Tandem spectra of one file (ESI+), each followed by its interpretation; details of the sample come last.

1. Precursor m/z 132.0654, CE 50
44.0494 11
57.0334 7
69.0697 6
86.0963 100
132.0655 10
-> Ion formula C5H10NO3+; adduct and structure open. Some main peaks are unassigned, so the spectrum may be mixed. The spectrum may be mixed. RT = 978 s

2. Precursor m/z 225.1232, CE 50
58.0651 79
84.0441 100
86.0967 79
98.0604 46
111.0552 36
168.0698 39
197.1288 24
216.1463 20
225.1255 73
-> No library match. No formula scored well. Mass differences fit CO to 197.1288. Low-mass fragments fit 111.0552 C5H7N2O+, 98.0604 C5H8NO+, 86.0967 C5H12N+, 84.0441 C4H6NO+, 58.0651 C3H8N+. Commonly read as 86.0967 (leucine or isoleucine immonium), 84.0441 (glutamate or glutamine fragment), though other structures fit. RT = 978 s

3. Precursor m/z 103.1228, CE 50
57.0529 5
69.0699 9
77.0388 5
86.0963 100 C5H12N+
-> [M+H]+ of C5H14N2, probably Cadaverine, NCCCCCN. Likely class: Organonitrogen compounds. RT = 979 s.
Structure candidates for C5H14N2 [M+H]+, most likely first: 0.86 Cadaverine, NCCCCCN; 0.14 none of these

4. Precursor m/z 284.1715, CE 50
83.0604 7 C4H7N2+
84.0753 4
84.0806 21 C5H10N+
87.0182 4 C2H3N2O2+
93.0447 6 C5H5N2+
110.0712 100 C5H8N3+
156.0766 12 C6H10N3O2+
-> [M+H]+ of C12H21N5O3; a weak lead is Histidinyl-Lysine, NCCCCC(NC(=O)C(N)Cc1c[nH]cn1)C(=O)O or something close to it. Likely class: Carboxylic acids and derivatives. RT = 979 s.
Structure candidates for C12H21N5O3 [M+H]+, most likely first: 0.33 Histidinyl-Lysine, NCCCCC(NC(=O)C(N)Cc1c[nH]cn1)C(=O)O; 0.14 lysylhistidine, NCCCCC(N)C(=O)NC(Cc1cnc[nH]1)C(=O)O; 0.53 none of these

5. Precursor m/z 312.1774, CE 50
60.0556 14
70.0650 38 C4H8N+
83.0600 6 C4H7N2+
93.0447 5 C5H5N2+
110.0712 100 C5H8N3+
112.0864 6 C5H10N3+
116.0707 11 C5H10NO2+
123.0554 5 C6H7N2O+
130.0978 6 C5H12N3O+
155.0935 4 C6H11N4O+
156.0772 6 C6H10N3O2+
158.0924 9 C6H12N3O2+
175.1192 38 C6H15N4O2+
312.1791 15 C12H22N7O3+ (precursor)
-> [M+H]+ of C12H21N7O3; a weak lead is arginylhistidine, N=C(N)NCCCC(N)C(=O)NC(Cc1cnc[nH]1)C(=O)O or something close to it. Likely class: Carboxylic acids and derivatives. RT = 979 s.
Structure candidates for C12H21N7O3 [M+H]+, most likely first: 0.32 arginylhistidine, N=C(N)NCCCC(N)C(=O)NC(Cc1cnc[nH]1)C(=O)O; 0.05 histidylarginine, NC(N)=NCCCC(NC(=O)C(N)Cc1cnc[nH]1)C(=O)O; 0.63 none of these

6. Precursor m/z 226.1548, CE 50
70.0608 10
70.0646 47 C4H8N+
84.0807 25 C5H10N+
98.0603 12 C5H8NO+
125.0711 51 C6H9N2O+
148.9351 8
164.8323 9
209.1283 100 C11H17N2O2+
226.1556 15 C11H20N3O2+ (precursor)
-> Likely formula C11H19N3O2 ([M+H]+, ion C11H20N3O2+). Likely class: Carboxylic acids and derivatives. RT = 980 s.
Structure candidates for C11H19N3O2 [M+H]+, most likely first: 0.11 NCCCCC1NC(=O)C2CCCN2C1=O; 0.89 none of these

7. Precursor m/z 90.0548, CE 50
44.0494 100 C2H6N+
90.0550 6 C3H8NO2+ (precursor)
-> Tentatively Alanine, CC(N)C(=O)O (C3H7NO2, [M+H]+). Likely class: Carboxylic acids and derivatives. RT = 980 s.
Structure candidates for C3H7NO2 [M+H]+, most likely first: 0.51 Alanine, CC(N)C(=O)O; 0.13 Sarcosine, CNCC(=O)O; 0.36 none of these

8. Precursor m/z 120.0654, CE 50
42.0336 4 C2H4N+
56.0494 67 C3H6N+
57.0333 8 C3H5O+
74.0599 78 C3H8NO+
77.0384 7
91.0542 14
93.0697 22
102.0546 16 C4H8NO2+
103.0541 100
-> Ion formula C4H10NO3+; adduct and structure open. Likely class: Carboxylic acids and derivatives. RT = 980 s

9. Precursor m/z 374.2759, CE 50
72.0807 8 C4H10N+
84.0806 100 C5H10N+
101.1072 4 C5H13N2+
129.1021 51 C6H13N2O+
130.0866 9 C6H12NO2+
147.1124 6 C6H15N2O2+
-> [M+H]+ of C17H35N5O4; a weak lead is lysylvalyllysine, CC(C)C(NC(=O)C(N)CCCCN)C(=O)NC(CCCCN)C(=O)O or something close to it. Likely class: Polypeptides. RT = 981 s.
Structure candidates for C17H35N5O4 [M+H]+, most likely first: 0.52 lysylvalyllysine, CC(C)C(NC(=O)C(N)CCCCN)C(=O)NC(CCCCN)C(=O)O; 0.48 none of these

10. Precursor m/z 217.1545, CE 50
50.0337 4
55.0542 15 C4H7+
70.0650 19 C4H8N+
72.0806 100 C4H10N+
84.0805 7 C5H10N+
-> Likely formula C10H20N2O3 ([M+H]+, ion C10H21N2O3+). RT = 981 s.
Structure candidates for C10H20N2O3 [M+H]+, most likely first: 0.13 Valylvaline, CC(C)C(N)C(=O)NC(C(=O)O)C(C)C; 0.87 none of these

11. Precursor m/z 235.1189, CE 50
70.0651 36 C4H8N+ pyrrolinium (proline/pyrrolidine immonium)
82.0526 19
110.0709 100 C5H8N3+ histidine immonium
162.1034 14
209.8273 11
235.1196 68 C11H15N4O2+ (precursor)
-> [M+H]+ of C11H14N4O2, probably Cyclo(his-pro), O=C1C(Cc2cnc[nH]2)N=C(O)C2CCCN12. Likely class: Carboxylic acids and derivatives. RT = 981 s.
Structure candidates for C11H14N4O2 [M+H]+, most likely first: 0.85 Cyclo(his-pro), O=C1C(Cc2cnc[nH]2)N=C(O)C2CCCN12; 0.15 none of these

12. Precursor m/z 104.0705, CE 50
56.0494 100 C3H6N+
57.0335 6 C3H5O+
58.0650 18 C3H8N+
61.0106 53
74.0601 5 C3H8NO+
87.0441 12 C4H7O2+
104.0701 11 C4H10NO2+ (precursor)
-> Likely formula C4H9NO2 ([M+H]+, ion C4H10NO2+). RT = 981 s.
Structure candidates for C4H9NO2 [M+H]+, most likely first: 0.11 (3-aminooxetan-3-yl)methanol, NC1(CO)COC1; 0.89 none of these

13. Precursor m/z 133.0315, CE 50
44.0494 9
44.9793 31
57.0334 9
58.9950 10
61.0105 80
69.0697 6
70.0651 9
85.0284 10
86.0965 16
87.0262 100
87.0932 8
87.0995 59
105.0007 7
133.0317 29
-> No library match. No formula scored well. Mass differences fit CH2O2 to 87.0262. Low-mass fragments fit 85.0284 C4H5O2+, 69.0697 C5H9+, 57.0334 C3H5O+. The spectrum may be mixed. RT = 982 s

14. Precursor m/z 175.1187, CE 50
60.0555 28
70.0650 100 C4H8N+
72.0806 15 C4H10N+
84.0806 47 C5H10N+
112.0756 55
116.0706 16 C5H10NO2+ from *CCCC(N)C(=O)O
130.0859 7
-> [M+H]+ of C6H14N4O2, probably Arginine, NC(N)=NCCCC(N)C(=O)O. Likely class: Carboxylic acids and derivatives. The spectrum may be mixed. RT = 982 s.
Structure candidates for C6H14N4O2 [M+H]+, most likely first: 0.79 Arginine, NC(N)=NCCCC(N)C(=O)O; 0.21 none of these

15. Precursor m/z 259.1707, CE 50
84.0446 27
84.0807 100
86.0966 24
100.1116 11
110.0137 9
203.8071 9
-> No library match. No formula scored well. RT = 982 s

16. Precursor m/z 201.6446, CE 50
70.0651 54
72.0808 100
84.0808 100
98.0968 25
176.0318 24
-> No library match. No formula scored well. RT = 982 s

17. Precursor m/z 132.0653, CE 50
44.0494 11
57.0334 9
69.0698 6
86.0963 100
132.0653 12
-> Ion formula C5H10NO3+; adduct and structure open. Some main peaks are unassigned, so the spectrum may be mixed. The spectrum may be mixed. RT = 982 s

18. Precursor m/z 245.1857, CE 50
69.0699 6 C5H9+
70.0649 19 C4H8N+
86.0963 100 C5H12N+
181.0969 4
-> [M+H]+ of C12H24N2O3; a weak lead is H-Leu-Ile-OH, CCC(C)C(NC(=O)C(N)CC(C)C)C(=O)O or something close to it. Likely class: Carboxylic acids and derivatives. RT = 982 s

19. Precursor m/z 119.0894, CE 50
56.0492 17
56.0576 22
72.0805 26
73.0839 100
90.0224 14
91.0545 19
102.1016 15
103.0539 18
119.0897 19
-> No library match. No formula scored well. Mass differences fit CH2O2 to 73.0839. RT = 983 s

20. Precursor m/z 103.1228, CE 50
46.9809 5
56.0496 6 C3H6N+
69.0698 7
75.9186 4
86.0963 100 C5H12N+
-> [M+H]+ of C5H14N2, probably Cadaverine, NCCCCCN. Likely class: Organonitrogen compounds. RT = 983 s.
Structure candidates for C5H14N2 [M+H]+, most likely first: 0.85 Cadaverine, NCCCCCN; 0.15 none of these

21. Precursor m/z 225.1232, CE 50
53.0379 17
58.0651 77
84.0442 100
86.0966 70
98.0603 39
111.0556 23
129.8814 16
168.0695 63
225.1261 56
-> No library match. No formula scored well. Low-mass fragments fit 111.0556 C5H7N2O+, 98.0603 C5H8NO+, 86.0966 C5H12N+, 84.0442 C4H6NO+, 58.0651 C3H8N+. Commonly read as 86.0966 (leucine or isoleucine immonium), 84.0442 (glutamate or glutamine fragment), though other structures fit. RT = 984 s

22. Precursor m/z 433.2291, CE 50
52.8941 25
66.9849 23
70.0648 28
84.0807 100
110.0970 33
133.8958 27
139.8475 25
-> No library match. No formula scored well. Low-mass fragments fit 84.0807 C5H10N+, 70.0648 C4H8N+. Commonly read as 84.0807 (lysine or pipecolate immonium), 70.0648 (proline immonium), though other structures fit. RT = 984 s

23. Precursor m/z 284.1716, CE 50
83.0605 10 C4H7N2+
84.0807 18 C5H10N+
93.0450 4 C5H5N2+
110.0712 100 C5H8N3+
130.0867 6 C6H12NO2+
156.0771 13 C6H10N3O2+
-> [M+H]+ of C12H21N5O3; a weak lead is Histidinyl-Lysine, NCCCCC(NC(=O)C(N)Cc1c[nH]cn1)C(=O)O or something close to it. Likely class: Carboxylic acids and derivatives. RT = 984 s.
Structure candidates for C12H21N5O3 [M+H]+, most likely first: 0.33 Histidinyl-Lysine, NCCCCC(NC(=O)C(N)Cc1c[nH]cn1)C(=O)O; 0.14 lysylhistidine, NCCCCC(N)C(=O)NC(Cc1cnc[nH]1)C(=O)O; 0.53 none of these

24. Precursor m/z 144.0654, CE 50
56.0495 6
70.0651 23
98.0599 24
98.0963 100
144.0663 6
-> Likely formula C6H9NO3 ([M+H]+, ion C6H10NO3+). Some main peaks are unassigned, so the spectrum may be mixed. The spectrum may be mixed. RT = 985 s

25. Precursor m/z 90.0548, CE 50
44.0494 100 C2H6N+
90.0550 5 C3H8NO2+ (precursor)
-> Tentatively Alanine, CC(N)C(=O)O (C3H7NO2, [M+H]+). Likely class: Carboxylic acids and derivatives. RT = 985 s.
Structure candidates for C3H7NO2 [M+H]+, most likely first: 0.51 Alanine, CC(N)C(=O)O; 0.13 Sarcosine, CNCC(=O)O; 0.36 none of these

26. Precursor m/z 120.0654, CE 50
56.0494 67 C3H6N+
57.0334 6 C3H5O+
74.0599 72 C3H8NO+
77.0384 6
84.0443 4 C4H6NO+
91.0541 11
93.0698 24
102.0546 13 C4H8NO2+
103.0541 100
-> Ion formula C4H10NO3+; adduct and structure open. Likely class: Carboxylic acids and derivatives. RT = 985 s

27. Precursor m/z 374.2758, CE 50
70.0653 4 C4H8N+
72.0807 10 C4H10N+
84.0807 100 C5H10N+
101.1069 5 C5H13N2+
129.1020 45 C6H13N2O+
130.0863 10 C6H12NO2+
147.1130 11 C6H15N2O2+
183.1503 4
246.1822 5
374.2772 8 C17H36N5O4+ (precursor)
-> [M+H]+ of C17H35N5O4; a weak lead is lysylvalyllysine, CC(C)C(NC(=O)C(N)CCCCN)C(=O)NC(CCCCN)C(=O)O or something close to it. Likely class: Polypeptides. RT = 985 s.
Structure candidates for C17H35N5O4 [M+H]+, most likely first: 0.52 lysylvalyllysine, CC(C)C(NC(=O)C(N)CCCCN)C(=O)NC(CCCCN)C(=O)O; 0.48 none of these

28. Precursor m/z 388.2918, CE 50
84.0807 100 C5H10N+
129.1023 21 C6H13N2O+
260.1976 6 C12H26N3O3+
345.2216 4
-> Likely formula C18H37N5O4 ([M+H]+, ion C18H38N5O4+). RT = 985 s

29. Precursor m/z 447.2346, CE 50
83.0603 8 C4H7N2+
84.0806 42 C5H10N+
110.0711 100 C5H8N3+
129.1027 7 C6H13N2O+
156.0773 9 C6H10N3O2+
231.1242 30 C12H15N4O+
273.1339 6 C14H17N4O2+
319.1400 13 C15H19N4O4+
-> Likely NCCCCC(N)C(=O)NC(Cc1cnc[nH]1)C(=O)NC(Cc1ccc(O)cc1)C(=O)O or a close isomer (C21H30N6O5, [M+H]+). Likely class: Polypeptides. RT = 985 s.
Structure candidates for C21H30N6O5 [M+H]+, most likely first: 0.73 NCCCCC(N)C(=O)NC(Cc1cnc[nH]1)C(=O)NC(Cc1ccc(O)cc1)C(=O)O; 0.27 none of these

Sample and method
Mass spectrometer: Thermo Orbitrap Exploris 240
Run type: pooled QC
Sample metadata: material: Bacterial cells
Dataset: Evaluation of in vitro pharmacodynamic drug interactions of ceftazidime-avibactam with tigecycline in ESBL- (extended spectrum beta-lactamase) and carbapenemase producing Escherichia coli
